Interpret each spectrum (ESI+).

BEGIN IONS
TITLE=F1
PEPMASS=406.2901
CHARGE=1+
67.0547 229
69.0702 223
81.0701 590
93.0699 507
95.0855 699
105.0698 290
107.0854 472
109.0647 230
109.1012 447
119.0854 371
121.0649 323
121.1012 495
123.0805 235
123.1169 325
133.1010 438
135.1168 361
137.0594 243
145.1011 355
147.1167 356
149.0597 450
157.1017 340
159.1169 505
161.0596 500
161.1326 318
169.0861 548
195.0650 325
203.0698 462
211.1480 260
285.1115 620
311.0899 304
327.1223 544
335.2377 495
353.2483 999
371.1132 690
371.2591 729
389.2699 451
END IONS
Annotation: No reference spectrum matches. No confident formula. By mass alone: 161.1326 C12H17+, 159.1169 C12H15+, 157.1017 C12H13+, 147.1167 C11H15+, 145.1011 C11H13+, 135.1168 C10H15+, 123.1169 C9H15+, 119.0854 C9H11+, 109.1012 C8H13+, 107.0854 C8H11+, 105.0698 C8H9+, 95.0855 C7H11+, 93.0699 C7H9+, 81.0701 C6H9+, 69.0702 C5H9+, 67.0547 C5H7+. RT 3.2 min.

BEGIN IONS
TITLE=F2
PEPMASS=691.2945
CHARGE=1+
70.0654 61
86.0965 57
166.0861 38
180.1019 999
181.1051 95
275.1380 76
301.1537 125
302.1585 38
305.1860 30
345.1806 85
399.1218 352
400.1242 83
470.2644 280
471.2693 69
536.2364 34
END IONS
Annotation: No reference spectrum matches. No confident formula. By mass alone: 86.0965 C5H12N+, 70.0654 C4H8N+. RT 3.3 min.

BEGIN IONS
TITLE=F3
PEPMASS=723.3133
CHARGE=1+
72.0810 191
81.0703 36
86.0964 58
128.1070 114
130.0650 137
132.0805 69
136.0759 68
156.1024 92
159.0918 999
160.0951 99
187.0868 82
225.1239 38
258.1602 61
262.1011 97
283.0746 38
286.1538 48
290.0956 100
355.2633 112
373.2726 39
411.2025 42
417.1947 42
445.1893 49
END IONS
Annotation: Tentative composition C39H43N6O8+. Confidence 0.55. RT 3.9 min.
Assigned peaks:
m/z 355.2633 C24H35O2+
m/z 290.0956 C22H12N+
m/z 258.1602 C15H20N3O+
m/z 187.0868 C11H11N2O+
m/z 159.0918 C10H11N2+
m/z 156.1024 C8H14NO2+
m/z 136.0759 C8H10NO+
m/z 132.0805 C9H10N+
m/z 130.0650 C9H8N+
m/z 128.1070 C7H14NO+
m/z 86.0964 C5H12N+
m/z 72.0810 C4H10N+

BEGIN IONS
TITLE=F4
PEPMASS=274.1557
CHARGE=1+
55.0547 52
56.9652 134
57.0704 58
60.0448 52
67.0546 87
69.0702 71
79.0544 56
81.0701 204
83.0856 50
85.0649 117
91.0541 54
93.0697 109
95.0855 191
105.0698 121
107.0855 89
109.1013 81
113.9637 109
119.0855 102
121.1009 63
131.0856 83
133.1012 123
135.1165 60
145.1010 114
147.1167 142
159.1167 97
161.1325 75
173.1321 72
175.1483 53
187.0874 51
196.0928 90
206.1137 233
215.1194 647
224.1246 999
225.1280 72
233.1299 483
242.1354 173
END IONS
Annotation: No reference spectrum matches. No confident formula. By mass alone: 173.1321 C13H17+, 161.1325 C12H17+, 159.1167 C12H15+, 147.1167 C11H15+, 145.1010 C11H13+, 135.1165 C10H15+, 131.0856 C10H11+, 119.0855 C9H11+, 109.1013 C8H13+, 107.0855 C8H11+, 105.0698 C8H9+, 95.0855 C7H11+, 93.0697 C7H9+, 91.0541 C7H7+, 83.0856 C6H11+, 81.0701 C6H9+, 79.0544 C6H7+, 69.0702 C5H9+, 67.0546 C5H7+, 60.0448 C2H6NO+, 57.0704 C4H9+, 55.0547 C4H7+. RT 4.0 min.

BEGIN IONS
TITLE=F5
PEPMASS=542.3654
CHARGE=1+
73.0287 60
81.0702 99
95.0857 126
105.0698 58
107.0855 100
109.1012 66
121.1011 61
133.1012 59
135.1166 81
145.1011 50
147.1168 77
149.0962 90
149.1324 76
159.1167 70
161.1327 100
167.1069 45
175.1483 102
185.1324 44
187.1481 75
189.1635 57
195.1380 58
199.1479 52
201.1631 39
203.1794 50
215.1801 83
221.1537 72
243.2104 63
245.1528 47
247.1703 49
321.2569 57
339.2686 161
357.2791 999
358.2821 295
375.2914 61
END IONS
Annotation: Likely formula C29H48O8 ([M+NH4]+, ion C29H52NO8+). Some main peaks are unassigned, so the spectrum may be mixed. RT 4.6 min.

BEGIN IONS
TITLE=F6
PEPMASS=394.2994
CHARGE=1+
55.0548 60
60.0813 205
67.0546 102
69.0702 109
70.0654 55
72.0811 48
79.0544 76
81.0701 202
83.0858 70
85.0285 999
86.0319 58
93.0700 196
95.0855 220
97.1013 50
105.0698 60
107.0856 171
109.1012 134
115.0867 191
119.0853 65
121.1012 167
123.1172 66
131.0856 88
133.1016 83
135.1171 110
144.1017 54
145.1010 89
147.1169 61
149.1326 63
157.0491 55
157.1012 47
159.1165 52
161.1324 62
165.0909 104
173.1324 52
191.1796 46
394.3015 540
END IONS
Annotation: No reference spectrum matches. No confident formula. By mass alone: 173.1324 C13H17+, 161.1324 C12H17+, 159.1165 C12H15+, 149.1326 C11H17+, 147.1169 C11H15+, 145.1010 C11H13+, 135.1171 C10H15+, 131.0856 C10H11+, 123.1172 C9H15+, 119.0853 C9H11+, 115.0867 C5H11N2O+, 109.1012 C8H13+, 107.0856 C8H11+, 105.0698 C8H9+, 95.0855 C7H11+, 93.0700 C7H9+, 85.0285 C4H5O2+, 83.0858 C6H11+, 81.0701 C6H9+, 79.0544 C6H7+, 70.0654 C4H8N+, 69.0702 C5H9+, 67.0546 C5H7+, 60.0813 C3H10N+, 55.0548 C4H7+. Possible markers: 85.0285 (the acylcarnitine marker). RT 4.9 min.

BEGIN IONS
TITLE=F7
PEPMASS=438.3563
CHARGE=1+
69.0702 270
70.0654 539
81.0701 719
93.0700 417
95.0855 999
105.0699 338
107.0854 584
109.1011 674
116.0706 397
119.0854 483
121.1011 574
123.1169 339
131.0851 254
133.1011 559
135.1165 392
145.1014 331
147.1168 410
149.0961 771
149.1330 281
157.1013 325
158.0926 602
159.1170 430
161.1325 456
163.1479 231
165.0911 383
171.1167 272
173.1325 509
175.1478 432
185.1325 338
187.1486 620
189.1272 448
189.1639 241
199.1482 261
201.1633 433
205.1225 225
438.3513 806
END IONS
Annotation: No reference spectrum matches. Tentative formulas, best first: C26H48NO4+, score 0.73. If C26H48NO4+: fragment formulas: 205.1225 C13H17O2+, 201.1633 C15H21+, 199.1482 C15H19+, 189.1639 C14H21+, 189.1272 C13H17O+, 187.1486 C14H19+, 185.1325 C14H17+, 175.1478 C13H19+, 173.1325 C13H17+, 171.1167 C13H15+, 165.0911 C10H13O2+, 163.1479 C12H19+, 161.1325 C12H17+, 159.1170 C12H15+, 157.1013 C12H13+, 149.1330 C11H17+, 149.0961 C10H13O+, 147.1168 C11H15+, 145.1014 C11H13+, 135.1165 C10H15+, 131.0851 C10H11+, 123.1169 C9H15+, 119.0854 C9H11+, 116.0706 C5H10NO2+, 109.1011 C8H13+, 107.0854 C8H11+, 105.0699 C8H9+, 95.0855 C7H11+, 93.0700 C7H9+, 81.0701 C6H9+, 70.0654 C4H8N+, 69.0702 C5H9+. RT 5.0 min.

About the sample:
Organism or sample type: Mus musculus
Acquired on: Q Exactive
Study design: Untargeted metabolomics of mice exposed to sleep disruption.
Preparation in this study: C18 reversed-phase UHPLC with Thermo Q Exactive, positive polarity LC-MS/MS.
Strain: C57BL/6N
Treatment: sleep disruption (group not specified)
Method: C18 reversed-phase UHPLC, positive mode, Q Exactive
Dataset: ONR MouseStudy
